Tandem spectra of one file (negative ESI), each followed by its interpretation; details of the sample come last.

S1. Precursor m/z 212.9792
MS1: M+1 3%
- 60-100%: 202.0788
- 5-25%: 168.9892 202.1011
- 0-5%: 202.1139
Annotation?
Ion formula C4F7O2-; adduct and structure open. Much of the strong signal is not assigned to this ion. Elutes at 4.3 min. CE 25.

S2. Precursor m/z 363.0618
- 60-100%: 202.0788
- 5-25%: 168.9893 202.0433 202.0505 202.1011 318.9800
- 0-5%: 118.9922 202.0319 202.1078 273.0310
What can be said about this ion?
Ranked ion formulas (unconfirmed): C17H13F2N2O3S-, score 0.13. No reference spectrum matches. The spectrum may be mixed. Elutes at 4.3 min. CE 25.

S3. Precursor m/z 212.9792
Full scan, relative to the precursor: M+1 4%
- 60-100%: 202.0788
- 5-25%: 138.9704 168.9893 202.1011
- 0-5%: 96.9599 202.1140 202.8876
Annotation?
Ion formula C4F7O2-; adduct and structure open. Much of the strong signal is not assigned to this ion. Elutes at 4.4 min. CE 25.

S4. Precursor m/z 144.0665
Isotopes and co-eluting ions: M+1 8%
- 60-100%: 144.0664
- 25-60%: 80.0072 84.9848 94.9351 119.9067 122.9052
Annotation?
Best ion formula, uncertain: C6H10NO3-. Elutes at 4.5 min. CE 25.

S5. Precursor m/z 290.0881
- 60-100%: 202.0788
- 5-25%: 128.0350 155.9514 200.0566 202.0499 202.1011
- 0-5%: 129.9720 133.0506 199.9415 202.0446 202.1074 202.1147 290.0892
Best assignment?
Best ion formula, uncertain: C11H16NO8-. This spectrum alone may not be enough to confirm it. Much of the strong signal is not assigned to this ion. The spectrum may be mixed. Elutes at 4.5 min. CE 25.

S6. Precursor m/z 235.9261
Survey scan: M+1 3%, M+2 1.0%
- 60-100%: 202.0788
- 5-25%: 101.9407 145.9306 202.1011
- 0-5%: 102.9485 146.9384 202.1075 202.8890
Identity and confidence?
Reads as inorganic or metal-containing ion. Elutes at 4.6 min. CE 25.

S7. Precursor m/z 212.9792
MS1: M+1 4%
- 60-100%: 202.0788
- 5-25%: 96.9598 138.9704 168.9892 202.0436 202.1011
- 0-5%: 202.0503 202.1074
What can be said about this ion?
Ion formula C4F7O2-; adduct and structure open. Much of the strong signal is not assigned to this ion. Elutes at 4.7 min. CE 25.

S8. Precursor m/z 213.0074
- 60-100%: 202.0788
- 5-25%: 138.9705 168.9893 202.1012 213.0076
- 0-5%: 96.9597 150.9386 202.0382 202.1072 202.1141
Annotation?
Best ion formula, uncertain: C5H9O7S-. Much of the strong signal is not assigned to this ion. The spectrum may be mixed. Elutes at 4.8 min. CE 25.

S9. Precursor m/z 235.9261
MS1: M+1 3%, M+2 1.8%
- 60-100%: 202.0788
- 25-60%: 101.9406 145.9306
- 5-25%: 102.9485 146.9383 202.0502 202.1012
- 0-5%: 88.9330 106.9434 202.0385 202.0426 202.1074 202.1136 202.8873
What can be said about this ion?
Reads as inorganic or metal-containing ion. Elutes at 4.9 min. CE 25.

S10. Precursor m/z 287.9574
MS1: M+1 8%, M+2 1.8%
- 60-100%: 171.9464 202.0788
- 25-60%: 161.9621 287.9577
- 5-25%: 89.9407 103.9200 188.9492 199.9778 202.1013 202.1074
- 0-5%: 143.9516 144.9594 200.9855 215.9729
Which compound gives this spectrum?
Reads as inorganic or metal-containing ion. Elutes at 5.0 min. CE 25.

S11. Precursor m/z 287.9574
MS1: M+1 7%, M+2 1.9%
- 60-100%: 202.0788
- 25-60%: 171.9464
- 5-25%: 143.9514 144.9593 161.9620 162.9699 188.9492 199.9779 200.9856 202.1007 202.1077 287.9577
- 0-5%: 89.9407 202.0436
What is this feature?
Reads as inorganic or metal-containing ion. Elutes at 5.0 min. CE 25.

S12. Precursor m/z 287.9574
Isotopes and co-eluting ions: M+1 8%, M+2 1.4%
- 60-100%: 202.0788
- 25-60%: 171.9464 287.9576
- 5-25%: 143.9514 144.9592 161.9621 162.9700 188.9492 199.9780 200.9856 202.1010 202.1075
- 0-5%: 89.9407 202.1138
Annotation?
Reads as inorganic or metal-containing ion. Elutes at 5.2 min. CE 25.

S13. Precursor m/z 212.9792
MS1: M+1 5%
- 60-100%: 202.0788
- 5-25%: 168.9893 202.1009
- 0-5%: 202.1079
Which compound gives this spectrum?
Ion formula C4F7O2-; adduct and structure open. Much of the strong signal is not assigned to this ion. Elutes at 5.3 min. CE 25.

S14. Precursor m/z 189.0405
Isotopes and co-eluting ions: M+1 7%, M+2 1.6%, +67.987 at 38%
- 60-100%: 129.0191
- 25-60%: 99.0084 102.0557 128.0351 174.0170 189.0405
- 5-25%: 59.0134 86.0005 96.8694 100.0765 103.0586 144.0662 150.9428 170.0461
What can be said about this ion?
Ion formula C7H9O6-; adduct and structure open. A better scan would help confirm this. Elutes at 5.3 min. CE 25.
Peak formulas, by exact mass: 59.0134: C2H3O2-; 99.0084: C4H3O3- (loss of C3H6O3); 129.0191: C5H5O4- (loss of C2H4O2); 174.0170: C6H6O6-•; 189.0405: precursor

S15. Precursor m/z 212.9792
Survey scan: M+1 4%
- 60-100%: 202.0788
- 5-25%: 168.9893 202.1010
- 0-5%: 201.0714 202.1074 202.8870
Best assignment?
Ion formula C4F7O2-; adduct and structure open. Much of the strong signal is not assigned to this ion. Elutes at 5.5 min. CE 25.

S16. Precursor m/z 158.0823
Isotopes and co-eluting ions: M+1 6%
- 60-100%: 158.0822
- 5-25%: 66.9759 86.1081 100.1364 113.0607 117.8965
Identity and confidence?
C7H12NO3-; most likely C7H13NO3 as [M-H]-. No structure assigned. Elutes at 5.5 min. CE 25.

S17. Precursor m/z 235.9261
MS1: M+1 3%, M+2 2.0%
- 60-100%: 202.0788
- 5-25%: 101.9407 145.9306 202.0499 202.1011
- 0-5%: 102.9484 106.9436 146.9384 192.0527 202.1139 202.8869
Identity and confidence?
Reads as inorganic or metal-containing ion. Elutes at 5.5 min. CE 25.

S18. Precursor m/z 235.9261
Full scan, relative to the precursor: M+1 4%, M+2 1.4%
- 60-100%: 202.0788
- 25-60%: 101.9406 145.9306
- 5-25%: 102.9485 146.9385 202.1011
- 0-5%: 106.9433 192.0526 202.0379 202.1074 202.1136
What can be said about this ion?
Reads as inorganic or metal-containing ion. Elutes at 5.6 min. CE 25.

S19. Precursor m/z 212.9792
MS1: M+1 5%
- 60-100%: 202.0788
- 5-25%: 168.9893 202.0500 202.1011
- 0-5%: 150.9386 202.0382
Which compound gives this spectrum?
Ion formula C4F7O2-; adduct and structure open. Much of the strong signal is not assigned to this ion. Elutes at 5.6 min. CE 25.

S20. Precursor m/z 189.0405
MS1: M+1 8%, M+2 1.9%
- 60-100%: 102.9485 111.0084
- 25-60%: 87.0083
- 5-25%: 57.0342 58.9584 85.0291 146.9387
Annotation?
Best ion formula, uncertain: C7H9O6-. Much of the strong signal is not assigned to this ion. Elutes at 5.6 min. CE 25.

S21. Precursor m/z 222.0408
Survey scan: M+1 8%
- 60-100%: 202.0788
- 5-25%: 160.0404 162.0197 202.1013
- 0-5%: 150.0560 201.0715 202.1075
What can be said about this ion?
C10H8NO5-; most likely C10H9NO5 as [M-H]-. No structure assigned. Much of the strong signal is not assigned to this ion. Elutes at 5.7 min. CE 25.

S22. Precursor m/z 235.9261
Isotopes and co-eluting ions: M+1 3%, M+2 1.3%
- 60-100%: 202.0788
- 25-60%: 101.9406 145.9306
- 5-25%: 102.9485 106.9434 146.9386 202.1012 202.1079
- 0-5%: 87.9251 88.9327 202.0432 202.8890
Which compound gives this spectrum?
Reads as inorganic or metal-containing ion. Elutes at 5.8 min. CE 25.

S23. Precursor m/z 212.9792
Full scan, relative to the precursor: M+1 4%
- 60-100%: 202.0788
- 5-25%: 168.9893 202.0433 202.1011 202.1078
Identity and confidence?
Ion formula C4F7O2-; adduct and structure open. Much of the strong signal is not assigned to this ion. Elutes at 5.8 min. CE 25.

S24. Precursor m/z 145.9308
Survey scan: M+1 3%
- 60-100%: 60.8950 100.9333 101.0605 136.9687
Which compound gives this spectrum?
Reads as inorganic or metal-containing ion. Elutes at 5.9 min. CE 25.

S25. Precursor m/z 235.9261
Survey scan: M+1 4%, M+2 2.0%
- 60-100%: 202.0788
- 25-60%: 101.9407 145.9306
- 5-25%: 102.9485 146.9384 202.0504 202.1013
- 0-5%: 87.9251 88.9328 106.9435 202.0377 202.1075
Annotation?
Reads as inorganic or metal-containing ion. Elutes at 5.9 min. CE 25.

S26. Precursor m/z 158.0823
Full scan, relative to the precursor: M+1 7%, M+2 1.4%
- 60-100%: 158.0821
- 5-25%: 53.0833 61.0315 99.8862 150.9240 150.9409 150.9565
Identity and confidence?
C7H12NO3-; most likely C7H13NO3 as [M-H]-. No structure assigned. Much of the strong signal is not assigned to this ion. Elutes at 5.9 min. CE 25.

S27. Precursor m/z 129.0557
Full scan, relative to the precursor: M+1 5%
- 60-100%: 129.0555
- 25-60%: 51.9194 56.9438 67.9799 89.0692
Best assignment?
Ion formula C6H9O3-; adduct and structure open. Much of the strong signal is not assigned to this ion. Elutes at 6.1 min. CE 25.

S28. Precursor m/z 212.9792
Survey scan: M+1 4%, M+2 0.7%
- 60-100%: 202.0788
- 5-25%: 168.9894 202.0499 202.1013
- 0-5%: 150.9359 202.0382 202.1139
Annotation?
Ion formula C4F7O2-; adduct and structure open. Much of the strong signal is not assigned to this ion. Elutes at 6.1 min. CE 25.

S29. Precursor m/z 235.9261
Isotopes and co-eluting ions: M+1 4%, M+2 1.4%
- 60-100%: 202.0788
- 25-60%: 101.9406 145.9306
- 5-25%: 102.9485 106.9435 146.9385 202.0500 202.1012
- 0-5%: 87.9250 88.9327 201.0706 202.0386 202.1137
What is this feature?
Reads as inorganic or metal-containing ion. Elutes at 6.2 min. CE 25.

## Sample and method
Organism: Homo sapiens
Acquired on: Thermo Fisher Scientific Orbitrap Fusion
Sample metadata: extract: methanol; material: infant stool; clinical group: maternal vitamin D deficient (25-D <20 ng/mL); chromatography: Reversed phase; Phenomenex Luna C18 (100 mm x 1 mm, 3-micron, 100 angstrom Pore); sample source: Infant Stool MS Ionization; vitamin d status: Low
Study: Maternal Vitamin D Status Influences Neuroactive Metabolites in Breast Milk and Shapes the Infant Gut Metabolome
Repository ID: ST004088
